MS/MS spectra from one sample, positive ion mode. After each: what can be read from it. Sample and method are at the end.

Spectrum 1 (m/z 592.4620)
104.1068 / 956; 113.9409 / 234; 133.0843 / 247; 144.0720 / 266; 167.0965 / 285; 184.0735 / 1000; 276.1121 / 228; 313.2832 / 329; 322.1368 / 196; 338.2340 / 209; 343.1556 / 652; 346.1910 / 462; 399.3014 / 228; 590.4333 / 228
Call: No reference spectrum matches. Formula: undetermined. By mass alone: 104.1068 C5H14NO+. Commonly read as 104.1068 (choline), though other structures fit. Observed at 375 s.

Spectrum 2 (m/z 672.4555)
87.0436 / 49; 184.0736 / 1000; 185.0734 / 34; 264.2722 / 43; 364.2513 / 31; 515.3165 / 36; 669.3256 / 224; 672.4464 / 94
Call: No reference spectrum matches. Tentative formulas, best first: C36H67NO8P+ (57% of fragment height). Observed at 363 s.

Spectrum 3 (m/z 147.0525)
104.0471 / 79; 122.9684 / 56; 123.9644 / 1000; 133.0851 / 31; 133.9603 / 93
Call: Reads as inorganic or metal-containing ion. Observed at 563 s.

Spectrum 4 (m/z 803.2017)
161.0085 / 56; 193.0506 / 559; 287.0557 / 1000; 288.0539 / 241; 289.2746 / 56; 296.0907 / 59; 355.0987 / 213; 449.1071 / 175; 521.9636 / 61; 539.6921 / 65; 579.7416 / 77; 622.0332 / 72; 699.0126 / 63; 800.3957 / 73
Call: C37H39O20+; most likely C37H38O20 as [M+H]+. No structure assigned. Class: Flavonoids. Observed at 195 s.
Peak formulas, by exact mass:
- 449.1071 C21H21O11+
- 355.0987 C23H15O4+
- 287.0557 C15H11O6+
- 193.0506 C10H9O4+
- 161.0085 C5H5O6+

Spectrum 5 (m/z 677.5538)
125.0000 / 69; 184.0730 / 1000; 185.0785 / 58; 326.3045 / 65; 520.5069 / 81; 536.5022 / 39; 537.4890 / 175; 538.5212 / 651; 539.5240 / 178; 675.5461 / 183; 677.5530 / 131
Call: Probably SM 32:0;O2, C37H77N2O6P, as [M+H]+. Observed at 412 s.
Peak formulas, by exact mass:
- 677.5530 C37H78N2O6P+ precursor
- 538.5212 C34H68NO3+ (loss of C3H10NO3P)
- 520.5069 C34H66NO2+ (loss of C3H12NO4P)
- 326.3045 C20H40NO2+
- 184.0730 C5H15NO4P+
- 125.0000 C2H6O4P+

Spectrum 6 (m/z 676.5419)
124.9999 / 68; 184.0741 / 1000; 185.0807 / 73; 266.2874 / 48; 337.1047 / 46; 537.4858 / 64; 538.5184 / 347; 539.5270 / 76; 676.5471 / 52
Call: C36H75N3O6P+; most likely C36H71N2O6P as [M+NH4]+. No structure assigned. Observed at 375 s.
Peak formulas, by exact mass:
- 676.5471 C36H75N3O6P+ precursor
- 184.0741 C5H15NO4P+
- 124.9999 C2H6O4P+
Possible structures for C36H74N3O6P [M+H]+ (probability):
- CCCCCCCCCCCCCC(=O)NCC(COP(=O)([O-])OCC[N+](C)(C)C)NC(=O)CCCCCCCCCCCCC (0.13)
- not listed (0.87)

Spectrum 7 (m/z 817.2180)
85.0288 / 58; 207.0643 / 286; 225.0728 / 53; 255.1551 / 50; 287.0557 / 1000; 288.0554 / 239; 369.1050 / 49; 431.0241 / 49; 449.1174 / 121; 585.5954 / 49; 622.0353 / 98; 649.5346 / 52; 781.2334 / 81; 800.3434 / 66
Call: C38H41O20+; most likely C38H40O20 as [M+H]+. No structure assigned. Observed at 206 s.
Peak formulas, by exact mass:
- 431.0241 C19H11O12+
- 369.1050 C13H21O12+
- 287.0557 C15H11O6+
- 207.0643 C11H11O4+
- 85.0288 C4H5O2+

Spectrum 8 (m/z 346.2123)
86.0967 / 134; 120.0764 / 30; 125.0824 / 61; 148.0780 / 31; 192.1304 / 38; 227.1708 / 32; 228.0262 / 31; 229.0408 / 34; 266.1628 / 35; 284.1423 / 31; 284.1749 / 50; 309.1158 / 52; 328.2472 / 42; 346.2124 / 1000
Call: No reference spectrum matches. Formula: undetermined. By mass alone: 86.0967 C5H12N+. Commonly read as 86.0967 (leucine or isoleucine immonium), though other structures fit. Observed at 204 s.

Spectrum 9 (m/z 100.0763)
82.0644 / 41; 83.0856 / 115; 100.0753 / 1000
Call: C5H10NO+; most likely C5H9NO as [M+H]+. No structure assigned. Observed at 603 s.

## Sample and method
Organism: Homo sapiens
Instrument: impact
Preparation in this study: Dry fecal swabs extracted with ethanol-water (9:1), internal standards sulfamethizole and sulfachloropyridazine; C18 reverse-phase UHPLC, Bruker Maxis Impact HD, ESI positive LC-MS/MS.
Material: feces
Method: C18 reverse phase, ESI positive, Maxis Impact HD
Extract: ethanol-water (9:1)
Time: day 18
Clinical group: healthy
Data set: Malawi Legume Study
